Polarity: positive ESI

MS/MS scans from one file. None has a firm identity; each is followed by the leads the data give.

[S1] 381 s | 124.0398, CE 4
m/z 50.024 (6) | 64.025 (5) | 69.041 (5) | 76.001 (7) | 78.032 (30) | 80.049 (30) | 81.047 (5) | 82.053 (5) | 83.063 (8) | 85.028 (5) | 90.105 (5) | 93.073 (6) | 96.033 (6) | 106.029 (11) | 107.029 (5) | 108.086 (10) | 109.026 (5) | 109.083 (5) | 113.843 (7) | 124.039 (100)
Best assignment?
Tentatively nicotinic acid, O=C(O)c1cccnc1 or a related isomer (C6H5NO2, [M+H]+).

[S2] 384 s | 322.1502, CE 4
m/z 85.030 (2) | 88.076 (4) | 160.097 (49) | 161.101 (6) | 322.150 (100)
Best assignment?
Tentative composition C13H24NO8+. (p = 0.63).
Annotated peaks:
  85.030: C4H5O2+
  88.076: C4H10NO+
  160.097: C7H14NO3+ loss of C6H10O5
  322.150: C13H24NO8+ (precursor)

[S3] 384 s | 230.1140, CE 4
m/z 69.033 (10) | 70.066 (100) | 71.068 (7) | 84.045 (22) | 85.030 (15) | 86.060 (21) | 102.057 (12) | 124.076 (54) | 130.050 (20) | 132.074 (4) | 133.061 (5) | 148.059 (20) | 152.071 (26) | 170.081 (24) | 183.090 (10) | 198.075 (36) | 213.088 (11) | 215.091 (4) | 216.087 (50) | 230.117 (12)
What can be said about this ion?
Tentative composition C9H16N3O4+. (p = 0.77).
Annotated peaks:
  69.033: C4H5O+ loss of C5H11N3O3
  70.066: C4H8N+ loss of C5H8N2O4
  84.045: C4H6NO+ loss of C5H10N2O3
  86.060: C4H8NO+ loss of C5H8N2O3
  124.076: C7H10NO+ loss of C2H6N2O3
  130.050: C5H8NO3+ loss of C4H8N2O
  133.061: C4H9N2O3+ loss of C5H7NO
  152.071: C8H10NO2+ loss of CH6N2O2
  213.088: C9H13N2O4+ loss of NH3
  230.117: C9H16N3O4+ (precursor)

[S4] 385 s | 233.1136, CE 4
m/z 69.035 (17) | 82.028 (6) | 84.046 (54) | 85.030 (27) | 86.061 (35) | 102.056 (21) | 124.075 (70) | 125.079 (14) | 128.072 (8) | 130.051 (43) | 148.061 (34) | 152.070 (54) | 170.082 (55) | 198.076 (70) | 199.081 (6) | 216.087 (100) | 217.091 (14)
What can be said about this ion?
Tentative composition C9H17N2O5+. This spectrum alone may not be enough to confirm it. (p = 0.81).
Structure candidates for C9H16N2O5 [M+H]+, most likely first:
  gamma-Glutamyl-GABA, NC(CCC(=O)NCCCC(=O)O)C(=O)O, p=47%
  other, p=53%
Annotated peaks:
  84.046: C4H6NO+ loss of C5H11NO4
  86.061: C4H8NO+ loss of C5H9NO4
  102.056: C4H8NO2+ loss of C5H9NO3
  128.072: C6H10NO2+ loss of C3H7NO3
  130.051: C5H8NO3+ loss of C4H9NO2
  148.061: C5H10NO4+ loss of C4H7NO
  152.070: C8H10NO2+ loss of CH7NO3
  170.082: C8H12NO3+ loss of CH5NO2
  198.076: C9H12NO4+ loss of H2O + NH3
  216.087: C9H14NO5+ loss of NH3

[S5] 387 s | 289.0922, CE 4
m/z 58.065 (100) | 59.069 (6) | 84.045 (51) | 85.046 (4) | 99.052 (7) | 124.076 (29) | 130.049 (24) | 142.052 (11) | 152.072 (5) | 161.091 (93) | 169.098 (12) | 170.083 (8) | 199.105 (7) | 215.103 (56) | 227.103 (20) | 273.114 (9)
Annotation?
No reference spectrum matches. No formula scored well. Small ions: 169.098 C8H13N2O2+, 84.045 C4H6NO+, 58.065 C3H8N+. Commonly read as 84.045 (glutamate or glutamine fragment), though other structures fit.

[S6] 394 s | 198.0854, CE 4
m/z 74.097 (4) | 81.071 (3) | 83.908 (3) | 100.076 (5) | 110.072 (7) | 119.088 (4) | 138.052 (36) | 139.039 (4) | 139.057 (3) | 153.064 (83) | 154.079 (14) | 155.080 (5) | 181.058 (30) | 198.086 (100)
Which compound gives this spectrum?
[M+Na]+ of C6H13N3O3; best candidate, uncertain: Citrulline, NC(=O)NCCCC(N)C(=O)O. This spectrum alone may not be enough to confirm it. (p = 0.59).
Structure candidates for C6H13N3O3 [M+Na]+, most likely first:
  Citrulline, NC(=O)NCCCC(N)C(=O)O, p=59%
  other, p=41%
Annotated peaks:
  74.097: C4H12N+ loss of C2HN2NaO3
  100.076: C5H10NO+ loss of CH3N2NaO2
  110.072: C5H8N3+ loss of CH5NaO3
  138.052: C5H9NNaO2+ loss of CH4N2O
  153.064: C5H10N2NaO2+ loss of CH3NO
  181.058: C6H10N2NaO3+ loss of NH3
  198.086: C6H13N3NaO3+ (precursor)

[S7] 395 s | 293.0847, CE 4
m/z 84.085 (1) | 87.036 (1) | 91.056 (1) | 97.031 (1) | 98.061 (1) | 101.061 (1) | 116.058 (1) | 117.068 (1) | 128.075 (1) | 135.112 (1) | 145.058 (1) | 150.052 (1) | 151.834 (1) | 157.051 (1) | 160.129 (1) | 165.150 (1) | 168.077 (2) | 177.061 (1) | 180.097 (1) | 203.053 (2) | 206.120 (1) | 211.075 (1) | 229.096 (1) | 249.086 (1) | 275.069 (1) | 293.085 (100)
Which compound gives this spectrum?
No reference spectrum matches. No formula scored well. Small ions: 168.077 C7H10N3O2+, 98.061 C5H8NO+.

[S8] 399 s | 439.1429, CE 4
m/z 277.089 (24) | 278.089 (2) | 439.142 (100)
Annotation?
Ion C15H28NaO13+, likely [M+Na]+ of C15H28O13; structure open. Class: Glycerolipids. (p = 0.86).
Annotated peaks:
  277.089: C9H18NaO8+ loss of C6H10O5
  439.142: C15H28NaO13+ (precursor)

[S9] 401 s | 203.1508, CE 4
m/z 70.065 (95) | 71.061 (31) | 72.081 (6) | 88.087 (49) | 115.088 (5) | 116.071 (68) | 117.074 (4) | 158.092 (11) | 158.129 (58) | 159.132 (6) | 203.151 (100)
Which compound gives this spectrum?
[M+H]+ of C8H18N4O2; best candidate, uncertain: Symmetric dimethylarginine, CN=C(NC)NCCCC(N)C(=O)O. Class: Carboxylic acids and derivatives. (p = 0.53).
Structure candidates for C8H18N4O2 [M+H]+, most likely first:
  Symmetric dimethylarginine, CN=C(NC)NCCCC(N)C(=O)O, p=53%
  N,N-dimethylarginine, [H]N=C(NCCCC(N)C(=O)O)N(C)C, p=12%
  other, p=35%
Annotated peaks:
  70.065: C4H8N+ loss of C4H11N3O2
  71.061: C3H7N2+ loss of C5H12N2O2
  72.081: C4H10N+ loss of C4H9N3O2
  88.087: C3H10N3+ loss of C5H9NO2
  115.088: C5H11N2O+ loss of C3H8N2O
  116.071: C5H10NO2+ loss of C3H9N3
  158.092: C6H12N3O2+ loss of C2H7N
  158.129: C7H16N3O+ loss of CH3NO
  203.151: C8H19N4O2+ (precursor)

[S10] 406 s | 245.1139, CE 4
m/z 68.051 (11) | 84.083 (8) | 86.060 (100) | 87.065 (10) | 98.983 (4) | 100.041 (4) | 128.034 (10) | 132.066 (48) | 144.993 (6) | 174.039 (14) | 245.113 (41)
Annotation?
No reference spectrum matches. Formula candidates: C10H17N2O5+ 0.29. Small ions: 132.066 C5H10NO3+, 128.034 C5H6NO3+, 86.060 C4H8NO+.

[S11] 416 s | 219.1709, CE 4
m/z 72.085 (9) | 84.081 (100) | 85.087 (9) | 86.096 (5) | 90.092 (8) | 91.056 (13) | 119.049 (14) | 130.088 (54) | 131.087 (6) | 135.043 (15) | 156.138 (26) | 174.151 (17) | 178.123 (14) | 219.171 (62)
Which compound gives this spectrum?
Tentative composition C10H23N2O3+. This spectrum alone may not be enough to confirm it. (p = 0.74).
Annotated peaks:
  84.081: C5H10N+ loss of C5H13NO3
  86.096: C5H12N+ loss of C5H11NO3
  90.092: C4H12NO+ loss of C6H11NO2
  119.049: C8H7O+ loss of C2H16N2O2
  130.088: C6H12NO2+ loss of C4H11NO
  156.138: C9H18NO+ loss of CH5NO2
  219.171: C10H23N2O3+ (precursor)

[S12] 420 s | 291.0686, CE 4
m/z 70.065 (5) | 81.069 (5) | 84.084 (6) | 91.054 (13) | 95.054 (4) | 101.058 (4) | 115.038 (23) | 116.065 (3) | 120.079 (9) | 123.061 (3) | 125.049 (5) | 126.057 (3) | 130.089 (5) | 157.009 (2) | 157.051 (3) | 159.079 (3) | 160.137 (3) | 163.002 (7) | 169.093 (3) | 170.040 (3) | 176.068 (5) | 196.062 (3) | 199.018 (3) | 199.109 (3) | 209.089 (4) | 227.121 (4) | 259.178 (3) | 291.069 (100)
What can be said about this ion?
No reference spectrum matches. No formula scored well. Small ions: 91.054 C7H7+, 70.065 C4H8N+. Commonly read as 91.054 (benzyl or tropylium), 70.065 (proline immonium), though other structures fit.

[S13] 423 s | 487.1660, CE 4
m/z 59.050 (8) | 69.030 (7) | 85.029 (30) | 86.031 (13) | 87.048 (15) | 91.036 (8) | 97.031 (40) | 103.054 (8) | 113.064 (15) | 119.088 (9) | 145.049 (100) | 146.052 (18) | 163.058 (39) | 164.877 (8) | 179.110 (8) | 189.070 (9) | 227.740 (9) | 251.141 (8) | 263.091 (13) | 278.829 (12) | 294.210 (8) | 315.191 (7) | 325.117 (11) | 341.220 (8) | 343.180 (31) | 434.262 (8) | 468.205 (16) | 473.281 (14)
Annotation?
Composition C18H31O15+; not identified further. Some main peaks are unassigned, so the spectrum may be mixed.

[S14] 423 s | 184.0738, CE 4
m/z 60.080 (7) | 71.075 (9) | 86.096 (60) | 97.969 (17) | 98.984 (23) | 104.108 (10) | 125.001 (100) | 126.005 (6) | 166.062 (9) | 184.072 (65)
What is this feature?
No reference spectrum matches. No formula scored well. Precursor loses C3H9N to 125.001, HPO3 to 104.108, H3PO4 to 86.096. Small ions: 104.108 C5H14NO+, 86.096 C5H12N+.

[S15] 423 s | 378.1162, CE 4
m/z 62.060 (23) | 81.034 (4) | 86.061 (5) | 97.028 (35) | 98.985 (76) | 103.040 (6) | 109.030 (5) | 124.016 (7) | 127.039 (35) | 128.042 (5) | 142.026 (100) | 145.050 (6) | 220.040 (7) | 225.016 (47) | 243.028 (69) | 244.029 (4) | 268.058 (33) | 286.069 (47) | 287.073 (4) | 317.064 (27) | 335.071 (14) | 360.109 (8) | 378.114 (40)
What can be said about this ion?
Tentatively venerose, NCCOP(=O)(O)OC1C(CO)OC(OCC(O)CO)C(O)C1O or a related isomer (C11H24NO11P, [M+H]+). (p = 0.55).
Structure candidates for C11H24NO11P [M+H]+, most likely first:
  venerose, NCCOP(=O)(O)OC1C(CO)OC(OCC(O)CO)C(O)C1O, p=55%
  NCCOP(=O)(O)OCC1OC(OCC(O)CO)C(O)C(O)C1O (in silico), p=3%
  other, p=42%
Annotated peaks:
  62.060: C2H8NO+
  81.034: C5H5O+
  86.061: C4H8NO+
  97.028: C5H5O2+
  98.985: H4O4P+
  103.040: C4H7O3+
  124.016: C2H7NO3P+
  127.039: C6H7O3+
  142.026: C2H9NO4P+
  145.050: C6H9O4+
  243.028: C6H12O8P+ loss of C5H13NO3
  268.058: C8H15NO7P+ loss of C3H10O4
  286.069: C8H17NO8P+ loss of C3H8O3
  317.064: C9H18O10P+ loss of C2H7NO
  378.114: C11H25NO11P+ (precursor)

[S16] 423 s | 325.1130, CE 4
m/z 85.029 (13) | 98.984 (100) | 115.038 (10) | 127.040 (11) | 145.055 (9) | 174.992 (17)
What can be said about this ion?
Tentative composition C12H21O10+. A better scan would help confirm this. Some main peaks are unassigned, so the spectrum may be mixed.

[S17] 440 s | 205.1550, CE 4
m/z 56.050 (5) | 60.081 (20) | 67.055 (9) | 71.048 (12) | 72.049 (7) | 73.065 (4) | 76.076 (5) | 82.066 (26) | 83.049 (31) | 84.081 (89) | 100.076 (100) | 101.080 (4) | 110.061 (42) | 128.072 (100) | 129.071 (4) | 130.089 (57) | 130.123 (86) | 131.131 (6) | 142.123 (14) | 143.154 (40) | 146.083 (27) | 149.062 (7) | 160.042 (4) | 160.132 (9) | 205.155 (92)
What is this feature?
Tentative composition C9H21N2O3+. (p = 0.51).
Annotated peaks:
  56.050: C3H6N+ loss of C6H15NO3
  60.081: C3H10N+ loss of C6H11NO3
  73.065: C4H9O+ loss of C5H12N2O2
  76.076: C3H10NO+ loss of C6H11NO2
  82.066: C5H8N+ loss of C4H13NO3
  83.049: C5H7O+ loss of C4H14N2O2
  84.081: C5H10N+ loss of C4H11NO3
  100.076: C5H10NO+ loss of C4H11NO2
  110.061: C6H8NO+ loss of C3H13NO2
  128.072: C6H10NO2+ loss of C3H11NO
  130.123: C7H16NO+ loss of C2H5NO2
  142.123: C8H16NO+ loss of CH5NO2
  143.154: C8H19N2+ loss of CH2O3
  146.083: C6H12NO3+ loss of C3H9N
  205.155: C9H21N2O3+ (precursor)

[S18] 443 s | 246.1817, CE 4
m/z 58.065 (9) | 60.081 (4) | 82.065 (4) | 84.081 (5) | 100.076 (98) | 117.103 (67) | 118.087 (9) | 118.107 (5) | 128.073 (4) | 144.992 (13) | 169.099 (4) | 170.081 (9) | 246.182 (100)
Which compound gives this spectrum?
Tentative composition C11H24N3O3+. This spectrum alone may not be enough to confirm it. (p = 0.76).
Structure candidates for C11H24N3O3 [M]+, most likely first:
  C[N+](C)(C)CC(=O)NCCCCC(N)C(=O)O, p=20%
  C[N+](C)(C)CC(=O)NC(CCCCN)C(=O)O (in silico), p=5%
  other, p=75%
Annotated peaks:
  58.065: C3H8N+ loss of C8H16N2O3
  60.081: C3H10N+ loss of C8H14N2O3
  82.065: C5H8N+ loss of C6H16N2O3
  84.081: C5H10N+ loss of C6H14N2O3
  100.076: C5H10NO+ loss of C6H14N2O2
  117.103: C5H13N2O+ loss of C6H11NO2
  118.087: C5H12NO2+ loss of C6H12N2O
  246.182: C11H24N3O3+ (precursor)

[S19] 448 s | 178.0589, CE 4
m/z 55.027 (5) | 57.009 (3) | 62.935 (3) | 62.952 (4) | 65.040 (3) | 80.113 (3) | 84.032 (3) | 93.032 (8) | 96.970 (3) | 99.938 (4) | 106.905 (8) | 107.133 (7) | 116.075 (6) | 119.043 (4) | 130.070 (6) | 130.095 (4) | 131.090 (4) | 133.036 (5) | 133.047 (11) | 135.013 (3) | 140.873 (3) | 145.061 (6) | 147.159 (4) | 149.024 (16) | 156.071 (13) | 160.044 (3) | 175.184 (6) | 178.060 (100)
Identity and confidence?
Composition C6H9N3NaO2+; not identified further. Another ion of the same compound would help confirm this.
